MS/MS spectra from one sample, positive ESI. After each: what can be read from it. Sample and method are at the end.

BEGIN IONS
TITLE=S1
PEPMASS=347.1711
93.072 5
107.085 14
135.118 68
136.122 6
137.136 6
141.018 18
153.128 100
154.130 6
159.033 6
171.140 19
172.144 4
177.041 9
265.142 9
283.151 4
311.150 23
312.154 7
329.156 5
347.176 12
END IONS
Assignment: Tentative composition C16H27O8+. (p = 0.79). It comes off at 178 s.
Peak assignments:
107.085 C8H11+
135.118 C10H15+
141.018 C6H5O4+
153.128 C10H17O+ (loss of C6H10O7)
171.140 C10H19O2+ (loss of C6H8O6)
177.041 C6H9O6+ (loss of C10H18O2)
311.150 C16H23O6+ (loss of 2 H2O)

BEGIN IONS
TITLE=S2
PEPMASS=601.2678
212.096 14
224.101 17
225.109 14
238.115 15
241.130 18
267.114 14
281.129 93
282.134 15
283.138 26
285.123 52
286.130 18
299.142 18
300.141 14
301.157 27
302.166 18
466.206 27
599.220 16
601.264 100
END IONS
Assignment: Tentative composition C33H37N4O7+. Likely class: Tetrapyrroles and derivatives. (p = 0.62). It comes off at 179 s.
Structure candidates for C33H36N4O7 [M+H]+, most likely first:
C=CC1=C(C)C(=Cc2[nH]c(Cc3[nH]c(C=C4NC(=O)C(C)=C4C=C)c(C)c3CCC(=O)O)c(CCC(=O)O)c2C)N(O)C1=O: 7%
C=CC1=C(C)C(=Cc2[nH]c(Cc3[nH]c(C=C4NC(=O)C(C)=C4C=C)c(C)c3CCC(=O)O)c(CCC(=O)O)c2C)[NH+]([O-])C1=O: 7%
C=CC1=C(C)C(=Cc2[nH]c(CC3=C(CCC(=O)O)C4(C)OC5(C=C4N3)NC(=O)C(C)=C5C=C)c(CCC(=O)O)c2C)NC1=O: 3%
something else: 83%
Peak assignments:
212.096 C13H12N2O+•
225.109 C7H17N2O6+
267.114 C16H15N2O2+
281.129 C17H17N2O2+
285.123 C13H19NO6+•
286.130 C13H20NO6+
299.142 C17H19N2O3+
300.141 C21H18NO+
301.157 C17H21N2O3+
302.166 C20H20N3+
466.206 C30H28NO4+ (loss of C3H9N3O3)
601.264 C33H37N4O7+ (precursor)

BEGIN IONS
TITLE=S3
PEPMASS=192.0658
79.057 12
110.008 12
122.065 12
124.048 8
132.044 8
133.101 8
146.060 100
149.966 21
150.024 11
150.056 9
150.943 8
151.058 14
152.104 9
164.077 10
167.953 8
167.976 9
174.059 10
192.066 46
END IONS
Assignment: C10H10NO3+; most likely C10H9NO3 as [M+H]+. No structure assigned. (p = 0.74). It comes off at 176 s.
Peak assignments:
146.060 C9H8NO+ (loss of CH2O2)
150.056 C8H8NO2+ (loss of C2H2O)
192.066 C10H10NO3+ (precursor)

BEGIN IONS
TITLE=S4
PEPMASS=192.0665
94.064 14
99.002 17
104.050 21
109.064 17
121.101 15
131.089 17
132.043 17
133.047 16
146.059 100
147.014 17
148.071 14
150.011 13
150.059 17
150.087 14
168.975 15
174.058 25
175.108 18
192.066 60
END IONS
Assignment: C10H10NO3+; most likely C10H9NO3 as [M+H]+. No structure assigned. It comes off at 179 s.

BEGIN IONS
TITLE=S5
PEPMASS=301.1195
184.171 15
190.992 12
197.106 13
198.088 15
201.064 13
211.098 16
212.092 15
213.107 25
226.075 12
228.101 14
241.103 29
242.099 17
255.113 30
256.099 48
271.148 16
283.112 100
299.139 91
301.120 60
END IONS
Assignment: C16H17N2O4+; most likely C16H16N2O4 as [M+H]+. No structure assigned. It comes off at 177 s.

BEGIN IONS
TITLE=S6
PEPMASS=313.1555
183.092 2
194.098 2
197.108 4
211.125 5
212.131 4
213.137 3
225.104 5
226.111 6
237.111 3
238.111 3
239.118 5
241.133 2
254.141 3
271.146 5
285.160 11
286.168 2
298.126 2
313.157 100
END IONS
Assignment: C18H21N2O3+; most likely C18H20N2O3 as [M+H]+. No structure assigned. A better scan would help confirm this. (p = 0.75). It comes off at 197 s.
Peak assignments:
183.092 C12H11N2+ (loss of C6H10O3)
194.098 C14H12N+ (loss of C4H9NO3)
197.108 C13H13N2+ (loss of C5H8O3)
211.125 C14H15N2+ (loss of C4H6O3)
212.131 C14H16N2+•
225.104 C14H13N2O+ (loss of C4H8O2)
226.111 C14H14N2O+•
238.111 C15H14N2O+•
239.118 C15H15N2O+ (loss of C3H6O2)
254.141 C16H18N2O+•
271.146 C16H19N2O2+ (loss of C2H2O)
285.160 C17H21N2O2+ (loss of CO)
313.157 C18H21N2O3+ (precursor)

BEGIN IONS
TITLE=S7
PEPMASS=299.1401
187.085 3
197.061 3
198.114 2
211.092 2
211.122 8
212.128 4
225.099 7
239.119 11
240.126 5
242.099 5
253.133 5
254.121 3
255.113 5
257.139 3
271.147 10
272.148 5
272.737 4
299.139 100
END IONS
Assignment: C17H19N2O3+; most likely C17H18N2O3 as [M+H]+. No structure assigned. It comes off at 182 s.

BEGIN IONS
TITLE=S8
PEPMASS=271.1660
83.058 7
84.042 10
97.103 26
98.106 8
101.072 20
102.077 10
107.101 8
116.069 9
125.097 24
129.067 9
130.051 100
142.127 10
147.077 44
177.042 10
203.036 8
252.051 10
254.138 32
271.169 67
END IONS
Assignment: Low-mass fragments fit 147.077 C5H11N2O3+, 130.051 C5H8NO3+, 125.097 C8H13O+, 101.072 C4H9N2O+, 97.103 C7H13+. It comes off at 176 s.

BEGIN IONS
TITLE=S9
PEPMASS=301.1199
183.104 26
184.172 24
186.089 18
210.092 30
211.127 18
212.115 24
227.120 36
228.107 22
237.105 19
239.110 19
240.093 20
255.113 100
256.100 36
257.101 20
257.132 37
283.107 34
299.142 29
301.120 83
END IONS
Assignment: C16H17N2O4+; most likely C16H16N2O4 as [M+H]+. No structure assigned. It comes off at 178 s.

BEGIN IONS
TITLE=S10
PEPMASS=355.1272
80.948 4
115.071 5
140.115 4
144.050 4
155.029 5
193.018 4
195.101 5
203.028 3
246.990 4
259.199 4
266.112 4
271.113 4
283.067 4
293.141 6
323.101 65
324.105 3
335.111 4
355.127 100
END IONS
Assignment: Tentative composition C17H20N2NaO5+. A better scan would help confirm this. (p = 0.75). It comes off at 198 s.
Peak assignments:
323.101 C16H16N2NaO4+ (loss of CH4O)
355.127 C17H20N2NaO5+ (precursor)

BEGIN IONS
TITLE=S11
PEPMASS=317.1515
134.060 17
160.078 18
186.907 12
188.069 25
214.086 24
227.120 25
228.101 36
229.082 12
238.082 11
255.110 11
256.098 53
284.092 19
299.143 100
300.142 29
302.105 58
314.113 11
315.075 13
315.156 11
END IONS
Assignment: Tentative composition C17H21N2O4+. A better scan would help confirm this. It comes off at 194 s.

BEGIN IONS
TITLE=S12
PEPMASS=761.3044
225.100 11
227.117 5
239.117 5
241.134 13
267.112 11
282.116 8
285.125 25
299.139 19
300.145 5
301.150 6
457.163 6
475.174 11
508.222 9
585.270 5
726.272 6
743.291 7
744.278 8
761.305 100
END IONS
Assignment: Tentative composition C39H45N4O12+. Likely class: Tetrapyrroles and derivatives. (p = 0.55). It comes off at 185 s.
Structure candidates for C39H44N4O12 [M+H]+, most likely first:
Bilirubin glucuronide, C=CC1=C(C)C(=Cc2[nH]c(Cc3[nH]c(C=C4NC(=O)C(C)=C4C=C)c(C)c3CCC(=O)O)c(CCC(=O)OC3OC(C(=O)O)C(O)C(O)C3O)c2C)NC1=O: 8%
mono(glucosyluronic acid)bilirubin, C=CC1=C(C)C(=Cc2[nH]c(Cc3[nH]c(C=C4NC(=O)C(C)=C4C=C)c(C)c3CCC(=O)OC3OC(C(=O)O)C(O)C(O)C3O)c(CCC(=O)O)c2C)NC1=O: 5%
something else: 87%
Peak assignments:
227.117 C11H17NO4+•
239.117 C12H17NO4+•
241.134 C15H17N2O+
282.116 C20H14N2+•
285.125 C16H17N2O3+
299.139 C17H19N2O3+
301.150 C11H25O9+
457.163 C23H25N2O8+
475.174 C23H27N2O9+
508.222 C25H34NO10+
726.272 C39H40N3O11+ (loss of H2O + NH3)
744.278 C39H42N3O12+ (loss of NH3)
761.305 C39H45N4O12+ (precursor)

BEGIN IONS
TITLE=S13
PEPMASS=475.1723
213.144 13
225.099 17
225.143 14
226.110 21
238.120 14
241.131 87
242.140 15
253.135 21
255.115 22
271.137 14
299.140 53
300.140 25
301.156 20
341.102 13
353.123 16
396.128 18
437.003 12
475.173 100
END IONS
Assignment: Tentative formulas, best first: C23H27N2O9+, score 0.61. Top candidate: [M+H]+ of C23H26N2O9. Assuming C23H27N2O9+: peaks explained: 396.128 C18H22NO9+, 353.123 C17H21O8+, 301.156 C17H21N2O3+, 300.140 C21H18NO+, 299.140 C17H19N2O3+, 255.115 C15H15N2O2+, 253.135 C16H17N2O+, 242.140 C12H20NO4+, 225.099 C8H17O7+. Neutral losses: C6H8O6 to 299.140. It comes off at 175 s.

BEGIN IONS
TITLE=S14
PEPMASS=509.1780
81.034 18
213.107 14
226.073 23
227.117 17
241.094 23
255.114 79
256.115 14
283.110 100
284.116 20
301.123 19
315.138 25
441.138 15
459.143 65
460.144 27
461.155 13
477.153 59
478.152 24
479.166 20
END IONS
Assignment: Neutral losses: CH4O to 477.153. Low-mass fragments fit 81.034 C5H5O+. It comes off at 181 s.

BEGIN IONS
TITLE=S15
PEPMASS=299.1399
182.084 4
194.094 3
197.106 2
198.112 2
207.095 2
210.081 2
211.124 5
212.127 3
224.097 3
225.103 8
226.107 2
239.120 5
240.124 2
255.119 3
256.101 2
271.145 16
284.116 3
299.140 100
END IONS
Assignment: C17H19N2O3+; most likely C17H18N2O3 as [M+H]+. No structure assigned. (p = 0.75). It comes off at 186 s.
Peak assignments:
194.094 C11H14O3+•
197.106 C10H15NO3+•
211.124 C14H15N2+ (loss of C3H4O3)
224.097 C14H12N2O+•
225.103 C14H13N2O+ (loss of C3H6O2)
239.120 C15H15N2O+ (loss of C2H4O2)
271.145 C16H19N2O2+ (loss of CO)
284.116 C16H16N2O3+•
299.140 C17H19N2O3+ (precursor)

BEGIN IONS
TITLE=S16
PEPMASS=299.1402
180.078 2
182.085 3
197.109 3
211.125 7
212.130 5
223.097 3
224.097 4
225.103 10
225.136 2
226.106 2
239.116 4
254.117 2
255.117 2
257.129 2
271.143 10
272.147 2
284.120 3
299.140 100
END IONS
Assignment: C17H19N2O3+; most likely C17H18N2O3 as [M+H]+. No structure assigned. It comes off at 184 s.

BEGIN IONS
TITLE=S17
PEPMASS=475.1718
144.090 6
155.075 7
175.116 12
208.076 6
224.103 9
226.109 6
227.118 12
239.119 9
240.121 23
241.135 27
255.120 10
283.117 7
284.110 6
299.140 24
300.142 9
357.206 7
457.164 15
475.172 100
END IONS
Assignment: Neutral losses: H2O to 457.164, C6H8O6 to 299.140. It comes off at 187 s.

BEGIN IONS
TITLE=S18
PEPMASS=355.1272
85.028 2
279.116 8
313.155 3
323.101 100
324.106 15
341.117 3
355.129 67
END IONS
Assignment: C17H20N2NaO5+; most likely C17H20N2O5 as [M+Na]+. No structure assigned. (p = 0.71). It comes off at 201 s.
Peak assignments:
279.116 C17H15N2O2+ (loss of H5NaO3)
323.101 C16H16N2NaO4+ (loss of CH4O)
355.129 C17H20N2NaO5+ (precursor)

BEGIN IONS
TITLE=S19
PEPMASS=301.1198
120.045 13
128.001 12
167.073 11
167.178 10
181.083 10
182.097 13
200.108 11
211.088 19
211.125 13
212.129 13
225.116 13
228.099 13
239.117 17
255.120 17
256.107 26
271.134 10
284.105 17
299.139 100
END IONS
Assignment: Tentative composition C16H17N2O4+. A better scan would help confirm this. Some main peaks are unassigned, so the spectrum may be mixed. It comes off at 180 s.

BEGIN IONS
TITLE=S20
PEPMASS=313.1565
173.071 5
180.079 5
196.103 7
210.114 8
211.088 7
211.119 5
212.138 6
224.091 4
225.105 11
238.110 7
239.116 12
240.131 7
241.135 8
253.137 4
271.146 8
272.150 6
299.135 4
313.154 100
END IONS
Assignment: Tentative composition C18H21N2O3+. It comes off at 195 s.

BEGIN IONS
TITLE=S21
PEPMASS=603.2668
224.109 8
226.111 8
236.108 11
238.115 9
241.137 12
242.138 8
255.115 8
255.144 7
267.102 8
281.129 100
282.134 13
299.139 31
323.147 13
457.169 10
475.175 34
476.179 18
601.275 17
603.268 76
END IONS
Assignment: Tentative composition C33H39N4O5S+. Likely class: Tetrapyrroles and derivatives. (p = 0.68). It comes off at 180 s.
Peak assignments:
224.109 C15H14NO+
241.137 C12H21N2OS+
255.115 C15H15N2O2+
323.147 C21H23OS+
603.268 C33H39N4O5S+ (precursor)

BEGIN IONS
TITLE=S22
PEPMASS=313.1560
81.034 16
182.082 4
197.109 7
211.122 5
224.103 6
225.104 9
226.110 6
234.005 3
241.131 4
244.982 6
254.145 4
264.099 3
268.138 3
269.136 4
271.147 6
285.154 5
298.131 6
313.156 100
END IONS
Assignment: C18H21N2O3+; most likely C18H20N2O3 as [M+H]+. No structure assigned. It comes off at 198 s.

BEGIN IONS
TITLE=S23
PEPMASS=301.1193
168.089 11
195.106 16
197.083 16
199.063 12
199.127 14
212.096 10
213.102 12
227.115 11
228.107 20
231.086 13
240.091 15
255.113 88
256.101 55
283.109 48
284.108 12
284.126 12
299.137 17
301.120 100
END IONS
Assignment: C16H17N2O4+; most likely C16H16N2O4 as [M+H]+. No structure assigned. (p = 0.80). It comes off at 179 s.
Peak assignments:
195.106 C14H13N+•
197.083 C10H13O4+ (loss of C6H4N2)
199.063 C12H9NO2+•
212.096 C13H12N2O+•
240.091 C14H12N2O2+•
255.113 C15H15N2O2+ (loss of CH2O2)
283.109 C16H15N2O3+ (loss of H2O)
301.120 C16H17N2O4+ (precursor)

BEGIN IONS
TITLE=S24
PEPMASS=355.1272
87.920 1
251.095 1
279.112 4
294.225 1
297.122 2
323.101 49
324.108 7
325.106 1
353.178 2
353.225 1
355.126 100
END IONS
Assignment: Tentative composition C17H20N2NaO5+. (p = 0.77). It comes off at 197 s.
Peak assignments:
279.112 C15H16N2NaO2+ (loss of C2H4O3)
297.122 C15H18N2NaO3+ (loss of C2H2O2)
323.101 C16H16N2NaO4+ (loss of CH4O)
324.108 C16H17N2NaO4+•
355.126 C17H20N2NaO5+ (precursor)

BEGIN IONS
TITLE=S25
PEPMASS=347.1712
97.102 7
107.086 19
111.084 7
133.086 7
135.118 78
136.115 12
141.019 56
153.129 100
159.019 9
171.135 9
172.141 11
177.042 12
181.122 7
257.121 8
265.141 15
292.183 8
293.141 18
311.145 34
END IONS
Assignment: Tentative composition C16H27O8+. It comes off at 182 s.

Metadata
Sample origin: Homo sapiens
MS platform: maXis 4G
Preparation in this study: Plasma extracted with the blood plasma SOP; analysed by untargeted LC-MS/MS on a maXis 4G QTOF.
Clinical group: liver cirrhosis
Material: blood plasma
Dataset: Nobel twin study blood plasma
